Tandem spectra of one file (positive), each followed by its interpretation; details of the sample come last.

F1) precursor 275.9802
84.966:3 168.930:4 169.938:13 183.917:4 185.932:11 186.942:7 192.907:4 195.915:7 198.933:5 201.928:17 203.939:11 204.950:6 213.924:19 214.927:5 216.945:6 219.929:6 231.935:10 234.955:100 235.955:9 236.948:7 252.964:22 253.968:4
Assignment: Reads as inorganic or metal-containing ion. This scan alone may not settle the call. Confidence 0.78. Retention time: 9.3 min.

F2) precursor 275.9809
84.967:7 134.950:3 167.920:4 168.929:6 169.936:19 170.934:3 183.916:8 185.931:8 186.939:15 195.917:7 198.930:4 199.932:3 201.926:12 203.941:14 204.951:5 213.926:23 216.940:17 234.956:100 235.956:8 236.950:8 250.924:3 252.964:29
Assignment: Reads as inorganic or metal-containing ion. This scan alone may not settle the call. Confidence 0.78. Retention time: 9.3 min.

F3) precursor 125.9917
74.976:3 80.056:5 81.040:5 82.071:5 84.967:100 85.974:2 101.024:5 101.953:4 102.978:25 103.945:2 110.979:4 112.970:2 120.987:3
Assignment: Reads as inorganic or metal-containing ion. Confidence 0.80. Retention time: 9.4 min.

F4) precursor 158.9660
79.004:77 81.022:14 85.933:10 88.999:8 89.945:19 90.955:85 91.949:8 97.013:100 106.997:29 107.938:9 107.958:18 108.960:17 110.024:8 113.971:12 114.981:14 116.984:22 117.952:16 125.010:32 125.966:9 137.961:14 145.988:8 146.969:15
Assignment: Reads as inorganic or metal-containing ion. Confidence 0.80. Retention time: 9.3 min.

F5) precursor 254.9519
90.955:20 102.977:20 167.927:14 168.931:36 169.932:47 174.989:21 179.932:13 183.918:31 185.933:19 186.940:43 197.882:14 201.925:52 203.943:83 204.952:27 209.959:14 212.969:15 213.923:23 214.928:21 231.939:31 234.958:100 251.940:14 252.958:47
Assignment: Reads as inorganic or metal-containing ion. This scan alone may not settle the call. Confidence 0.78. Retention time: 9.4 min.

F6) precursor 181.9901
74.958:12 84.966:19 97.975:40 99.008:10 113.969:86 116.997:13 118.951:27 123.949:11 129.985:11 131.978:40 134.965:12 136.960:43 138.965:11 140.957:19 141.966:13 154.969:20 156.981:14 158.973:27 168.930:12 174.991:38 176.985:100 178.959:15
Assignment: Reads as inorganic or metal-containing ion. This scan alone may not settle the call. Confidence 0.78. Retention time: 9.3 min.

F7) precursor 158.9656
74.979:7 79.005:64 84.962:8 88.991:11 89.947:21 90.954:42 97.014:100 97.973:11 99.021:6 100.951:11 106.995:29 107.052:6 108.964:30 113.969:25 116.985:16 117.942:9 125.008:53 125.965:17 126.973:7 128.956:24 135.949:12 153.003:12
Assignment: Reads as inorganic or metal-containing ion. Confidence 0.80. Retention time: 9.3 min.

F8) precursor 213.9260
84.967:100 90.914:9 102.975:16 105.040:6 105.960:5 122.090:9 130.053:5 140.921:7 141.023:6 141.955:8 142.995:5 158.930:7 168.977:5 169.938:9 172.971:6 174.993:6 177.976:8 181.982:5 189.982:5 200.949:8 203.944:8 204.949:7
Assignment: Reads as inorganic or metal-containing ion. This scan alone may not settle the call. Confidence 0.77. Retention time: 9.3 min.

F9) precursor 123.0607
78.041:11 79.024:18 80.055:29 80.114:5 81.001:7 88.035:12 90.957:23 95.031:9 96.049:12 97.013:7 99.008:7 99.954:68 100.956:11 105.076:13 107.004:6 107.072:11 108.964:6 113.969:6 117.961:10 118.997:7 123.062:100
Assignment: Mass differences fit HCN to 96.049, HNCO to 80.055. No confident formula. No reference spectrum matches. Retention time: 9.3 min.

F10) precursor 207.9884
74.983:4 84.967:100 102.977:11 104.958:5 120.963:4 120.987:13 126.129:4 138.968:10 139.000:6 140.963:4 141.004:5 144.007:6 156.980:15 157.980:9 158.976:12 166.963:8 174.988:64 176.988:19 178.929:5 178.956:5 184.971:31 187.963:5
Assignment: Reads as inorganic or metal-containing ion. Confidence 0.80. Retention time: 9.2 min.

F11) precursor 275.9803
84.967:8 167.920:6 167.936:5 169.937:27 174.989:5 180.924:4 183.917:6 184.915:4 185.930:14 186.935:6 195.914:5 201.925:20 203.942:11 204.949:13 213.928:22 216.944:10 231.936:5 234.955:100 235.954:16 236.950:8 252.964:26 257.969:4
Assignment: Reads as inorganic or metal-containing ion. This scan alone may not settle the call. Confidence 0.78. Retention time: 9.3 min.

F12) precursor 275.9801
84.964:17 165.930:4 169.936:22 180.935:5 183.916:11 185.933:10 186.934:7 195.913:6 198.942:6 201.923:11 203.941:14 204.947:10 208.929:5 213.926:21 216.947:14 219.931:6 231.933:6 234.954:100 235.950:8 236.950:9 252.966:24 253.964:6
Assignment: Reads as inorganic or metal-containing ion. This scan alone may not settle the call. Confidence 0.78. Retention time: 9.2 min.

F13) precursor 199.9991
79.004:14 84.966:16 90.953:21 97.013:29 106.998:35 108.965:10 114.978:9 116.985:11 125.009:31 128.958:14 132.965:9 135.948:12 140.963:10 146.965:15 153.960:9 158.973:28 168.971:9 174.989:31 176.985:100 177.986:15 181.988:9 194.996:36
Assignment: Reads as inorganic or metal-containing ion. Confidence 0.80. Retention time: 9.2 min.

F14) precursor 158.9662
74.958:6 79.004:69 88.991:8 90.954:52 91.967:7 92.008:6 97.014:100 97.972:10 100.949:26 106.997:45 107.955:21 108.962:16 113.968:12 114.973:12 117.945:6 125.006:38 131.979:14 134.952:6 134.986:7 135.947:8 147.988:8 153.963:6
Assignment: Reads as inorganic or metal-containing ion. Confidence 0.80. Retention time: 9.2 min.

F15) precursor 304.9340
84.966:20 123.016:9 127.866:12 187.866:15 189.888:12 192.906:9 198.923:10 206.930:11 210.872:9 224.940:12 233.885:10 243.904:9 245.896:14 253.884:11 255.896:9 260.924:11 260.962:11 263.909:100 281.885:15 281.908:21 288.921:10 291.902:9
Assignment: Reads as inorganic or metal-containing ion. This scan alone may not settle the call. Confidence 0.77. Retention time: 9.3 min.

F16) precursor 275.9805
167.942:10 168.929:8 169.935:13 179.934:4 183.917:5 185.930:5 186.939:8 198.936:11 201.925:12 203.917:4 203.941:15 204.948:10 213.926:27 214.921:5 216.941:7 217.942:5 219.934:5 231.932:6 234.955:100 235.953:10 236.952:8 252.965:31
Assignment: Reads as inorganic or metal-containing ion. This scan alone may not settle the call. Confidence 0.78. Retention time: 9.3 min.

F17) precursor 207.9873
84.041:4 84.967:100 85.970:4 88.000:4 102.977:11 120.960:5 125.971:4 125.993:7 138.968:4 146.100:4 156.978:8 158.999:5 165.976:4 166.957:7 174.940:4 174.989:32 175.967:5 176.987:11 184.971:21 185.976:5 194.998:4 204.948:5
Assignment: Reads as inorganic or metal-containing ion. Confidence 0.80. Retention time: 9.2 min.

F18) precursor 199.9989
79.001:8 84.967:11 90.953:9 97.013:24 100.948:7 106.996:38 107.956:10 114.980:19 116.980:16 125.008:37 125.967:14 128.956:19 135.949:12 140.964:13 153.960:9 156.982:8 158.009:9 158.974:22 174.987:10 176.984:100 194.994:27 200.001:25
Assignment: Reads as inorganic or metal-containing ion. Confidence 0.80. Retention time: 9.2 min.

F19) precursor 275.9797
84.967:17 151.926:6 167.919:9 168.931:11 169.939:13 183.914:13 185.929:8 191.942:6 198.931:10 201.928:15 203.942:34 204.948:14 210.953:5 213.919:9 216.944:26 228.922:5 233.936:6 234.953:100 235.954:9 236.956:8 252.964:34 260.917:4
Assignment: Reads as inorganic or metal-containing ion. Confidence 0.80. Retention time: 9.2 min.

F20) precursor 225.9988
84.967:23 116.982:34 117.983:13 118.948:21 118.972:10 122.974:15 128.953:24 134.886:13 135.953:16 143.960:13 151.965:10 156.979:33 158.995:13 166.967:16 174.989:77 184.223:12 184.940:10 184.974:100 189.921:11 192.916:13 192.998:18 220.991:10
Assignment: Ranked ion formulas (unconfirmed): C9H8NO2S2+ (score 0.37, explains 41%). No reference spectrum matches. Retention time: 9.3 min.

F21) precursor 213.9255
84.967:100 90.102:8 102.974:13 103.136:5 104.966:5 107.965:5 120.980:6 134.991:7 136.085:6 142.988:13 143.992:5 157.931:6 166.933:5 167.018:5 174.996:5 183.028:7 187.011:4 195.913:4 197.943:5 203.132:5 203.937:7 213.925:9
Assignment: Reads as inorganic or metal-containing ion. This scan alone may not settle the call. Confidence 0.74. Retention time: 9.3 min.

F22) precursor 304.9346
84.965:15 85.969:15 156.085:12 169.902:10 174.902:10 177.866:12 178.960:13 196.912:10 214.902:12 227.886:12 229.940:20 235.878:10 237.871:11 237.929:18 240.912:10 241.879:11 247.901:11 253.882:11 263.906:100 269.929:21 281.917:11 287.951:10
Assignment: Reads as inorganic or metal-containing ion. This scan alone may not settle the call. Confidence 0.77. Retention time: 9.3 min.

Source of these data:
Source: Mus musculus
MS platform: impact
Extract: organic (dichloromethane:methanol 3:1)
Time: 8 weeks post-infection
Material: ear tissue, lesion-adjacent edge or matched edge
Treatment: Leishmania major infection
Title: Leishmania major ear infection Apr 2017
Keywords: cutaneous leishmaniasis, ear
